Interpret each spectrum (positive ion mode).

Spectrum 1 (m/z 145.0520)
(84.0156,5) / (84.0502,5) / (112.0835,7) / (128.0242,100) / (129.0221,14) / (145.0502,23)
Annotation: Precursor loses NH3 to 128.0242. Tentative formulas, best first: C7H5N4+ (48% of fragment height). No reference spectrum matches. Eluted at 0.2 min.

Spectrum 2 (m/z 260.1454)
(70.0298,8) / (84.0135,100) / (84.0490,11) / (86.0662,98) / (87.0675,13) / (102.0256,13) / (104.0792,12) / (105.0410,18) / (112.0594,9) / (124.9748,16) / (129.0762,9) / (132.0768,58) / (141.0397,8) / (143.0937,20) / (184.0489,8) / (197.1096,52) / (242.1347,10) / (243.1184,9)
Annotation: Precursor loses H2O to 242.1347. Formula: undetermined. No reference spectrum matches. Eluted at 0.7 min.

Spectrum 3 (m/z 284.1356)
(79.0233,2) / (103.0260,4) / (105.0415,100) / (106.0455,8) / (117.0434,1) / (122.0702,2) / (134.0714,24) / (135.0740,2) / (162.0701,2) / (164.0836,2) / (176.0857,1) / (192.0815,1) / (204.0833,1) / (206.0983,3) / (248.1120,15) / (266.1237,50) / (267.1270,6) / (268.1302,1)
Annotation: Precursor loses H2O to 266.1237. Tentative formulas, best first: C10H22NO8+ (46% of fragment height). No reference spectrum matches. Eluted at 0.7 min.

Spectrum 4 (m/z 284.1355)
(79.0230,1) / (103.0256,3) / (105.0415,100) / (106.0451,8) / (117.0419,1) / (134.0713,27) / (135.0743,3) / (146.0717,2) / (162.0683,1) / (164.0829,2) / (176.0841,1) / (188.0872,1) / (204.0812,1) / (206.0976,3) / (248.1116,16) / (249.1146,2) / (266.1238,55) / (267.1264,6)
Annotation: Precursor loses H2O to 266.1238. Tentative formulas, best first: C10H22NO8+ (48% of fragment height). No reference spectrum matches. Eluted at 0.8 min.

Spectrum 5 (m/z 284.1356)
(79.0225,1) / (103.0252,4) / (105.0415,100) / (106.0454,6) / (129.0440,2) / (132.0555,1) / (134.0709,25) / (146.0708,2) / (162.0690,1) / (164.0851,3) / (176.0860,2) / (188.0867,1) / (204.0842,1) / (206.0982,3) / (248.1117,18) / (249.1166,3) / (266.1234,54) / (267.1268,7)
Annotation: Precursor loses H2O to 266.1234. Tentative formulas, best first: C11H18N5O4+ (62% of fragment height); C10H22NO8+ (42% of fragment height). The first would be C11H17N5O4 as [M+H]+. If C11H18N5O4+: fragments: 266.1234 C11H16N5O3+, 134.0709 C7H8N3+. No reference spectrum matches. Eluted at 0.8 min.

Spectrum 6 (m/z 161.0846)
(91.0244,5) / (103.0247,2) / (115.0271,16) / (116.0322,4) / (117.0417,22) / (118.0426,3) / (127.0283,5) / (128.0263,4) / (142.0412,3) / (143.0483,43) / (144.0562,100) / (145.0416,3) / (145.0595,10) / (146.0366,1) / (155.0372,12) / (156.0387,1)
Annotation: Probably not a sample metabolite as such: calcium adduct ion, CaC6H17O2+. Eluted at 1.2 min.

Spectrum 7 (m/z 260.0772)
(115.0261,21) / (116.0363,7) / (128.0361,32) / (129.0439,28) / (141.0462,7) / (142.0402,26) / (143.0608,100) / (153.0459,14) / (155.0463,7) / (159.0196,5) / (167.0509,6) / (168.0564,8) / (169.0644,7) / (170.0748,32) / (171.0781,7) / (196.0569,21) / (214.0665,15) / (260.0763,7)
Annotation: By mass alone: 129.0439 C8H5N2+. Formula: undetermined. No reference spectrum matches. Eluted at 1.5 min.

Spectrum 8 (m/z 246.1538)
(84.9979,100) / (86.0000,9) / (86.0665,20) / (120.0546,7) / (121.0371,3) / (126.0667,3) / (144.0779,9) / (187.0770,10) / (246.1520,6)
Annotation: Tentative formulas, best first: C12H24NO2S+ (40% of fragment height). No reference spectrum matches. Eluted at 2.1 min.

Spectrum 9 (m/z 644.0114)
(120.0539,33) "C4H7N3Na+" / (136.0487,24) "C4H7N3NaO+" / (157.0366,20) / (162.0306,18) / (174.0683,16) / (185.0348,16) / (202.0619,100) / (203.0643,10) / (292.0810,13) / (295.0774,25) / (349.1385,27) / (350.1456,8) / (353.1674,8) / (406.1277,8) / (493.1659,10) / (494.1735,8) / (510.1960,12) / (644.0125,16) "precursor"
Annotation: Best ion formula, uncertain: C21H20BrN9NaO5S2+. Eluted at 2.1 min.

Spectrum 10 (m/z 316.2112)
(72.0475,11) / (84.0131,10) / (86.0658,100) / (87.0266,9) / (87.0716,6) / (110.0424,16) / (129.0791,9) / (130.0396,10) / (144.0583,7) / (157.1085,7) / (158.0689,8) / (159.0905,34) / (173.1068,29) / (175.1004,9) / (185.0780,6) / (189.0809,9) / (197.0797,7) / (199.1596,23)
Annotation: By mass alone: 173.1068 C11H13N2+, 130.0396 C7H4N3+. Formula: undetermined. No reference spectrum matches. Eluted at 2.3 min.

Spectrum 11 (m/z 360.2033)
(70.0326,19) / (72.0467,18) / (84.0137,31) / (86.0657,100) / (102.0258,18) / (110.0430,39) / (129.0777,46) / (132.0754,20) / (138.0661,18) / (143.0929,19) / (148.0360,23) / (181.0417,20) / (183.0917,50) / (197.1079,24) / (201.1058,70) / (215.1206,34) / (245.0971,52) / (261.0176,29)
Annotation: By mass alone: 138.0661 C6H8N3O+. Formula: undetermined. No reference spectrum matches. Eluted at 2.4 min.

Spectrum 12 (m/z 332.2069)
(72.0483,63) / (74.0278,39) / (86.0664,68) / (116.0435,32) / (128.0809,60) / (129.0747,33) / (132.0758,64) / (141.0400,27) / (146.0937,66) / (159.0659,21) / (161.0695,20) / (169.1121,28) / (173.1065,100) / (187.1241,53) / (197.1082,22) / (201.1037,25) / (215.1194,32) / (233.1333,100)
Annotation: By mass alone: 173.1065 C11H13N2+. Formula: undetermined. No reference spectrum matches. Eluted at 2.6 min.

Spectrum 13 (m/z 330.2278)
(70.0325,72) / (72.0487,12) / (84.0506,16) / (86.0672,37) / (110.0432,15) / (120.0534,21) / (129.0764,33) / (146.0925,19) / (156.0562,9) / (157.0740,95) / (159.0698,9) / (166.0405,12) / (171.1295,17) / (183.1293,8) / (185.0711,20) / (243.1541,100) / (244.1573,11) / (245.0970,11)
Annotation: Best ion formula, uncertain: C17H32NO5+. A better scan would help confirm this. Much of the strong signal is not assigned to this ion. Eluted at 2.6 min.

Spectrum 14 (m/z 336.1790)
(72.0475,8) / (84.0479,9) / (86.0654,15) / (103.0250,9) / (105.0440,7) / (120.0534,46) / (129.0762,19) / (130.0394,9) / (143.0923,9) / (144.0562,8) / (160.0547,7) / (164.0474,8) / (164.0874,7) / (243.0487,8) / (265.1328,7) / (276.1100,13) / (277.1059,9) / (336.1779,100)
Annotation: Precursor loses C3H9N to 277.1059. By mass alone: 143.0923 C5H11N4O+, 130.0394 C7H4N3+, 105.0440 C6H5N2+. Formula: undetermined. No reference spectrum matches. Eluted at 2.7 min.

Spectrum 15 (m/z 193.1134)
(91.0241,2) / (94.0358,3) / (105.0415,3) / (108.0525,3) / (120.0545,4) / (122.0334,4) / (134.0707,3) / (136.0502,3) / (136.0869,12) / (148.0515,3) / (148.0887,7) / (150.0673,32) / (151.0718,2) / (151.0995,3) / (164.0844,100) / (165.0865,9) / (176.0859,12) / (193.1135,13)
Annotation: Precursor loses NH3 to 176.0859. Formula: undetermined. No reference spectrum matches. Eluted at 2.7 min.

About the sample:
Organism listed for the study: Several mushrooms species
Acquired on: impact HD
This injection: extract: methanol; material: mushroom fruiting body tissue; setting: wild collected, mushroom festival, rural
Data set: Mount Pisgah Mushrooms 2019 Samples
MassIVE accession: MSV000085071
